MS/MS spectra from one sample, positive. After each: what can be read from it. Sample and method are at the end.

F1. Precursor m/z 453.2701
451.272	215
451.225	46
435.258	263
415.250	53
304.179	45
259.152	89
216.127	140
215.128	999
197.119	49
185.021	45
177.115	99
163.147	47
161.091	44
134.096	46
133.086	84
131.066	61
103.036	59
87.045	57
Mass differences fit H2O to 435.258. Low-mass fragments fit 87.045 C4H7O2+. Ranked ion formulas (unconfirmed): C22H37N4O6+ (81% of fragment height). tR 3.7 min.

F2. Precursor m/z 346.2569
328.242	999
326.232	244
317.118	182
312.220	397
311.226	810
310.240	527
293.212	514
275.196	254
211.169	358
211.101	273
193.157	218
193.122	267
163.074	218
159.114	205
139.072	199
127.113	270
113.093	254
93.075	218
Best ion formula, uncertain: C18H36NO5+. Much of the strong signal is not assigned to this ion. tR 3.8 min.

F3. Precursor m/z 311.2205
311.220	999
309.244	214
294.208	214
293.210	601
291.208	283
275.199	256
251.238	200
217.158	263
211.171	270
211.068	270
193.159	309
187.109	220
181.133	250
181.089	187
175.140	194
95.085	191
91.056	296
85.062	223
Likely formula C18H30O4 ([M+H]+, ion C18H31O4+). Much of the strong signal is not assigned to this ion. tR 3.8 min.

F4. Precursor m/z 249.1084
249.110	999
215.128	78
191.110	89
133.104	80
Best ion formula, uncertain: C12H18NaO4+. A better scan would help confirm this. tR 3.7 min.

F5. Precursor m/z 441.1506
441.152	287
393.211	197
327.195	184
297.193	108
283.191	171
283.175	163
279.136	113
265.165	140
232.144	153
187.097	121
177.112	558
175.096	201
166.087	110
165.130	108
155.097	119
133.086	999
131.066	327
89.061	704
Best ion formula, uncertain: C22H26NaO8+. A better scan would help confirm this. tR 3.7 min.

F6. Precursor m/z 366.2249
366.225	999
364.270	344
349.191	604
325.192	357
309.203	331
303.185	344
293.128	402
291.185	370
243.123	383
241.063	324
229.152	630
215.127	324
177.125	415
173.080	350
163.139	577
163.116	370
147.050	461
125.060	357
Best ion formula, uncertain: C20H32NO5+. A better scan would help confirm this. tR 3.9 min.

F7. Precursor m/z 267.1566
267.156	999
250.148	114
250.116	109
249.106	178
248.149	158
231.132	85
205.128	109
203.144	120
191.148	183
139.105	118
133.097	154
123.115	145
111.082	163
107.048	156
Best ion formula, uncertain: C15H23O4+. A better scan would help confirm this. tR 3.6 min.

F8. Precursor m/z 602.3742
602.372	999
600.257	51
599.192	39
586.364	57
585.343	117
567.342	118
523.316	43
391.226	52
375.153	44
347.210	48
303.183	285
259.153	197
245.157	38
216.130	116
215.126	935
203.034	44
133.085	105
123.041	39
Best ion formula, uncertain: C27H56NO13+. Another ion of the same compound would help confirm this. tR 3.9 min.
Assigned peaks: m/z 602.372 C27H56NO13+ precursor | m/z 585.343 C27H53O13+ (loss of NH3) | m/z 259.153 C13H23O5+ | m/z 215.126 C11H19O4+ | m/z 203.034 C11H7O4+ | m/z 133.085 C6H13O3+

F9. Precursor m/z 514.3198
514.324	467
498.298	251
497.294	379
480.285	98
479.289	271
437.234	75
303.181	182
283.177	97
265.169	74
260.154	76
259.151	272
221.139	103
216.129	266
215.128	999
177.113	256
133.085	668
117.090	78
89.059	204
Likely formula C23H44O11 ([M+NH4]+, ion C23H48NO11+). tR 3.8 min.
Chance of each structure for C23H44O11 [M+NH4]+: O=C(O)CCCCCCCC(=O)OCCOCCOCCOCCOCCOCCOCCO (in silico): 0.20 | something else: 0.80
Assigned peaks: m/z 514.324 C23H48NO11+ precursor | m/z 497.294 C23H45O11+ (loss of NH3) | m/z 437.234 C20H37O10+ (loss of C3H11NO) | m/z 221.139 C10H21O5+ | m/z 215.128 C11H19O4+ | m/z 177.113 C8H17O4+ | m/z 133.085 C6H13O3+ | m/z 117.090 C6H13O2+ | m/z 89.059 C4H9O2+

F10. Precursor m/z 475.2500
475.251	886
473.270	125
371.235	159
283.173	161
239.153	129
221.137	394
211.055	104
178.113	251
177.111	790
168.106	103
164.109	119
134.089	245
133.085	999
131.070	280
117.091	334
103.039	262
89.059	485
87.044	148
Low-mass fragments fit 103.039 C4H7O3+, 89.059 C4H9O2+, 87.044 C4H7O2+. Commonly read as 89.059 (polyethylene glycol unit), though other structures fit. tR 3.8 min.

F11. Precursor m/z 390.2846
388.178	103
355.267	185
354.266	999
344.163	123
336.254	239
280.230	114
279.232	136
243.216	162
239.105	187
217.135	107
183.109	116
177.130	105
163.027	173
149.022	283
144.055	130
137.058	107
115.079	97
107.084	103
Best ion formula, uncertain: C20H40NO6+. tR 3.9 min.
Chance of each structure for C20H39NO6 [M+H]+: sphingofungin B, CCCCCCC(O)CCCCCCC=CC(O)C(O)C(O)C(N)C(=O)O: 0.18 | something else: 0.82
Assigned peaks: m/z 354.266 C20H36NO4+ (loss of 2 H2O) | m/z 336.254 C20H34NO3+ (loss of 3 H2O) | m/z 279.232 C18H31O2+ (loss of C2H9NO4) | m/z 149.022 C8H5O3+ | m/z 137.058 C8H9O2+ | m/z 107.084 C8H11+

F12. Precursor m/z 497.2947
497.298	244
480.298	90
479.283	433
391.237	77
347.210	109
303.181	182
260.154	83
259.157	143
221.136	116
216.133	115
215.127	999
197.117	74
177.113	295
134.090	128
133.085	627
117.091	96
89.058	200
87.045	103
Best ion formula, uncertain: C23H45O11+. tR 3.8 min.
Chance of each structure for C23H44O11 [M+H]+: O=C(O)CCCCCCCC(=O)OCCOCCOCCOCCOCCOCCOCCO (in silico): 0.13 | something else: 0.87
Assigned peaks: m/z 497.298 C23H45O11+ precursor | m/z 479.283 C23H43O10+ (loss of H2O) | m/z 303.181 C15H27O6+ (loss of C8H18O5) | m/z 221.136 C10H21O5+ | m/z 215.127 C11H19O4+ | m/z 197.117 C11H17O3+ | m/z 177.113 C8H17O4+ | m/z 133.085 C6H13O3+ | m/z 117.091 C6H13O2+ | m/z 87.045 C4H7O2+

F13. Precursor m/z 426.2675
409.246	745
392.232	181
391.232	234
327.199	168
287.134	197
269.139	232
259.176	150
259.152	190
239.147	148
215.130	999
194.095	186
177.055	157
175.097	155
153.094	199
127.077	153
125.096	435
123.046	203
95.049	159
Best ion formula, uncertain: C19H40NO9+. This spectrum alone may not be enough to confirm it. tR 3.7 min.
Assigned peaks: m/z 409.246 C19H37O9+ (loss of NH3) | m/z 391.232 C19H35O8+ (loss of H2O + NH3) | m/z 327.199 C14H31O8+ (loss of C5H9NO) | m/z 287.134 C10H23O9+ (loss of C9H17N) | m/z 239.147 C10H23O6+ (loss of C9H17NO3) | m/z 194.095 C14H12N+ | m/z 177.055 C10H9O3+ | m/z 175.097 C8H15O4+ | m/z 125.096 C8H13O+ | m/z 95.049 C6H7O+

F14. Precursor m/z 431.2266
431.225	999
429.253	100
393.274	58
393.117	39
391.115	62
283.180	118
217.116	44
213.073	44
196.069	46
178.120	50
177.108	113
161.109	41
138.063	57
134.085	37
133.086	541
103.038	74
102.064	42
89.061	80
Likely formula C19H36O9 ([M+Na]+, ion C19H36NaO9+). Another ion of the same compound would help confirm this. tR 3.7 min.
Assigned peaks: m/z 431.225 C19H36NaO9+ precursor | m/z 213.073 C8H14NaO5+ | m/z 133.086 C6H13O3+ | m/z 103.038 C4H7O3+

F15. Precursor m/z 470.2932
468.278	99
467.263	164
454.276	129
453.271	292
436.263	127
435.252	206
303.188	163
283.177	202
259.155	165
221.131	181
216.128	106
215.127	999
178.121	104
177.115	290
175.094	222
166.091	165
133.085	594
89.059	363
Low-mass fragments fit 89.059 C4H9O2+. Commonly read as 89.059 (polyethylene glycol unit), though other structures fit. tR 3.7 min.

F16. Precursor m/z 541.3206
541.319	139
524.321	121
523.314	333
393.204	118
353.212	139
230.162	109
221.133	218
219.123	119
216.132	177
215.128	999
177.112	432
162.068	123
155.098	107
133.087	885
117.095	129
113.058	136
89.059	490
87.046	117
Best ion formula, uncertain: C25H49O12+. tR 3.8 min.
Chance of each structure for C25H48O12 [M+H]+: C#CCOCCOCCOCCOCCOCCOCCOCCOCCOCCOCCOCCO: 0.19 | something else: 0.81
Assigned peaks: m/z 541.319 C25H49O12+ precursor | m/z 523.314 C25H47O11+ (loss of H2O) | m/z 221.133 C17H17+ | m/z 219.123 C10H19O5+ | m/z 215.128 C11H19O4+ | m/z 177.112 C8H17O4+ | m/z 113.058 C6H9O2+ | m/z 89.059 C4H9O2+

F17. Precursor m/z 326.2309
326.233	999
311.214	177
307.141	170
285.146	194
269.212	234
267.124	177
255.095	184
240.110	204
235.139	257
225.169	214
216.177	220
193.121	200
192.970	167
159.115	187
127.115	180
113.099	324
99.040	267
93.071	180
Best ion formula, uncertain: C18H32NO4+. A better scan would help confirm this. Much of the strong signal is not assigned to this ion. tR 3.6 min.

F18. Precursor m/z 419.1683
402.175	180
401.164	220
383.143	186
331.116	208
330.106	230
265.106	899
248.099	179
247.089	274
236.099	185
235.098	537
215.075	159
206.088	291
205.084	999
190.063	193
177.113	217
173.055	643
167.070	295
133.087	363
Tentatively syringaresinol, COc1cc(C2OCC3C(c4cc(OC)c(O)c(OC)c4)OCC23)cc(OC)c1O (C22H26O8, [M+H]+). tR 3.7 min.

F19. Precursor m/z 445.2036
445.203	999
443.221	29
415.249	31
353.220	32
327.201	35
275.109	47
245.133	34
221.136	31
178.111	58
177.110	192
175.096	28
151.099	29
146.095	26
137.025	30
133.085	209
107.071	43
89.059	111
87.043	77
Best ion formula, uncertain: C21H33O10+. This spectrum alone may not be enough to confirm it. tR 3.7 min.

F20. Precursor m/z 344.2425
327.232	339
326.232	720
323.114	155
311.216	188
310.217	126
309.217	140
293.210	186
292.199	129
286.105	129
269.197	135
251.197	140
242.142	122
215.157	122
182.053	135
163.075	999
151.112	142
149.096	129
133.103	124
Best ion formula, uncertain: C18H34NO5+. tR 3.9 min.

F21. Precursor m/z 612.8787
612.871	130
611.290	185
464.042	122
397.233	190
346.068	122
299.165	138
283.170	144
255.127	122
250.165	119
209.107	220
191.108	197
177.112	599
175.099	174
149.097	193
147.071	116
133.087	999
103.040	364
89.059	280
Low-mass fragments fit 149.097 C10H13O+, 89.059 C4H9O2+. Commonly read as 89.059 (polyethylene glycol unit), though other structures fit. tR 3.6 min.

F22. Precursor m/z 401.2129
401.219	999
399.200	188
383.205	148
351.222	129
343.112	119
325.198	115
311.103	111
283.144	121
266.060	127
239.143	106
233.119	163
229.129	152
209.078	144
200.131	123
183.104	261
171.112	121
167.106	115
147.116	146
No confident match or formula. tR 3.9 min.

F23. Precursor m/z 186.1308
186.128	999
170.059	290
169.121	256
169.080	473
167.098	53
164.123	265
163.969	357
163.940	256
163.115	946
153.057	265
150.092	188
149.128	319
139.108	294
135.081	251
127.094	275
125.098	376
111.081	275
Unknown. tR 3.8 min.

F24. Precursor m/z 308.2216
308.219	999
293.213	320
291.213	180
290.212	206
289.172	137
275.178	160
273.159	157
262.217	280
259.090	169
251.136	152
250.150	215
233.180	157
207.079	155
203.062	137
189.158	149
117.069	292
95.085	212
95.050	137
Likely formula C18H29NO3 ([M+H]+, ion C18H30NO3+). tR 3.7 min.

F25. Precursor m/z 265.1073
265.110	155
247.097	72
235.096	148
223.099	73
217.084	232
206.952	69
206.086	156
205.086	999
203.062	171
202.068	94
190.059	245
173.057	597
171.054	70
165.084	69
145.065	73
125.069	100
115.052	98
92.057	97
Ion formula C14H17O5+; adduct and structure open. A better scan would help confirm this. tR 3.6 min.

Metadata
Sample origin: Homo sapiens
Acquired on: maXis
Preparation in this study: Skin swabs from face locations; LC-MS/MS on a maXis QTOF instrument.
Time: day 1, 8 hours after first use
Treatment: Colgate facial cleanser
Material: facial skin swab
Dataset: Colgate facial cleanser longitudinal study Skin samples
